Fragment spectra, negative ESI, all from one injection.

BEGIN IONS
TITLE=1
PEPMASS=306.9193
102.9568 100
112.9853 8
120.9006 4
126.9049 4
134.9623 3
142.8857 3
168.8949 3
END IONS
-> Likely inorganic or metal-containing ion. RT = 488 s Energy setting: 30.

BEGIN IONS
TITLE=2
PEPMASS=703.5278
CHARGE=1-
100.9335 12
127.0513 51 C5H7N2O2-
145.0617 31 C5H9N2O3-
158.9754 9
279.2329 29 C18H31O2-
281.2491 10 C18H33O2-
421.2716 16 C23H37N2O5-
423.2868 45 C23H39N2O5-
493.3370 9
703.5275 100 precursor
END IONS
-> Best ion formula, uncertain: C41H71N2O7-. RT = 489 s Energy setting: 30.

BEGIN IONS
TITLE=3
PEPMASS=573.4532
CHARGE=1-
172.8583 3
223.1339 15 C13H19O3-
252.7879 3
293.2129 4 C18H29O3-
295.2280 3 C18H31O3-
511.8473 4
527.4586 3
537.4329 3 C36H57O3- loss of 2 H2O
555.4432 10 C36H59O4- loss of H2O
573.4532 100 precursor
END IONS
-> Best ion formula, uncertain: C36H61O5-. RT = 489 s Energy setting: 30.

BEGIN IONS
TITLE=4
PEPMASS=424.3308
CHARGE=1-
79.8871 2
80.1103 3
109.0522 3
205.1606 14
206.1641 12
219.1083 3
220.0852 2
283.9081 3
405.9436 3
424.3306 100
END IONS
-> The ion is C29H43O2-. What was isolated is the M+1 isotope of that ion. RT = 489 s Energy setting: 30.

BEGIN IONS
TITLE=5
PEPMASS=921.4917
78.9588 6 O3P-
152.9958 100 C3H6O5P-
164.9311 3
171.0065 7 C3H8O6P-
277.2179 5 C18H29O2-
279.2335 9 C18H31O2-
409.7614 5
431.2227 7
433.2383 9
697.5844 3
END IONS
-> Tentatively CCC=CC=CC=CCCCCCCCCCC(=O)OCC(O)COP(=O)(O)OCC(O)COP(=O)(O)OCC(O)COC(=O)CCCCCCCCC=CC=CCCCCC or a related isomer (C45H80O15P2, [M-H]-). Class: Glycerophospholipids. RT = 489 s Energy setting: 30.
Possible structures for C45H80O15P2 [M-H]- (probability): 0.42 CCC=CC=CC=CCCCCCCCCCC(=O)OCC(O)COP(=O)(O)OCC(O)COP(=O)(O)OCC(O)COC(=O)CCCCCCCCC=CC=CCCCCC | 0.58 none of these

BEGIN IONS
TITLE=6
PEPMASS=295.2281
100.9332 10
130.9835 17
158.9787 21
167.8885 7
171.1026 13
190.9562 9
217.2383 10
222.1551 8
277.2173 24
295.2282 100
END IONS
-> The ion is C18H31O3-. RT = 489 s Energy setting: 30.

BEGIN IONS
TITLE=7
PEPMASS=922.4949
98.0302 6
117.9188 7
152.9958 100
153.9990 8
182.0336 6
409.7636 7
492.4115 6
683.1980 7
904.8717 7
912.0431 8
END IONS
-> Tentatively CCC=CC=CC=CCCCCCCCCCC(=O)OCC(O)COP(=O)(O)OCC(O)COP(=O)(O)OCC(O)COC(=O)CCCCCCCCC=CC=CCCCCC or a related isomer (C45H80O15P2, [M-H]-). Class: Glycerophospholipids. What was isolated is the M+1 isotope of that ion. RT = 490 s Energy setting: 30.

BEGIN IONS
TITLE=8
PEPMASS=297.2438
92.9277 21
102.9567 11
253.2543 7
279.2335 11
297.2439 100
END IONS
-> Best ion formula, uncertain: C18H33O3-. RT = 490 s Energy setting: 30.

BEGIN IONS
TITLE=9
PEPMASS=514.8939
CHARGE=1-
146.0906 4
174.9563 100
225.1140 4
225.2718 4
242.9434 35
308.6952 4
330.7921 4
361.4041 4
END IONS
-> Likely inorganic or metal-containing ion. RT = 490 s Energy setting: 30.

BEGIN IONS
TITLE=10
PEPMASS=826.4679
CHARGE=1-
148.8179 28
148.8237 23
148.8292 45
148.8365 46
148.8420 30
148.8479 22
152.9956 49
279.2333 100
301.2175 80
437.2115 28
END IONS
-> Probably PS 40:10, C46H70NO10P, as [M-H]-. Some main peaks are unassigned, so the spectrum may be mixed. RT = 490 s Energy setting: 30.

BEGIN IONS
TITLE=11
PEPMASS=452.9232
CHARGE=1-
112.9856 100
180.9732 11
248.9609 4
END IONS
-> Probably not a sample metabolite as such: salt cluster ion, C7H7O14Na6-. RT = 491 s Energy setting: 30.

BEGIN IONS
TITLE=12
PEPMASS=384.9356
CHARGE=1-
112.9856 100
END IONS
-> Probably not a sample metabolite as such: salt cluster ion, C6O6F9Na2-. RT = 491 s Energy setting: 30.

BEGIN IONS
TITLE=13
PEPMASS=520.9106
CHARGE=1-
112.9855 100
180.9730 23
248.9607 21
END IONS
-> Likely inorganic or metal-containing ion. RT = 491 s Energy setting: 30.

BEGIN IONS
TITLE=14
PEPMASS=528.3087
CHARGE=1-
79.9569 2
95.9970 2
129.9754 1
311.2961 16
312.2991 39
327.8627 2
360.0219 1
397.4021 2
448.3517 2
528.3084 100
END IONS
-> Best ion formula, uncertain: C28H47O7S-. What was isolated is the M+1 isotope of that ion. RT = 491 s Energy setting: 30.

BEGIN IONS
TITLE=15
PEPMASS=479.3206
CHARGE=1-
90.1279 2
96.9601 17 HO4S-
102.9516 2
192.8931 2
273.0725 2
479.3205 100 precursor
END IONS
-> Likely CC(C)C(C)CCC(C)C1CCC2C3CC=C4CC(OS(=O)(=O)O)CCC4(C)C3CCC12C or a close isomer (C28H48O4S, [M-H]-). Class: Steroids and steroid derivatives. RT = 491 s Energy setting: 30.
Possible structures for C28H48O4S [M-H]- (probability): 0.28 CC(C)C(C)CCC(C)C1CCC2C3CC=C4CC(OS(=O)(=O)O)CCC4(C)C3CCC12C | 0.05 C=C(CCC(C)C1CCC2C3CCC4CC(OS(=O)(=O)O)CCC4(C)C3CCC12C)C(C)C | 0.67 none of these

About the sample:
Sample origin: Helicoverpa armigera
Acquired on: Thermo Fusion Tribrid Orbitrap
Time: mid response (12-24 h)
Treatment: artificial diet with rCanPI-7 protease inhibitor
Method: negative mode
Medium: artificial diet
Material: whole larvae
Sample metadata: sample source: Mid
Study: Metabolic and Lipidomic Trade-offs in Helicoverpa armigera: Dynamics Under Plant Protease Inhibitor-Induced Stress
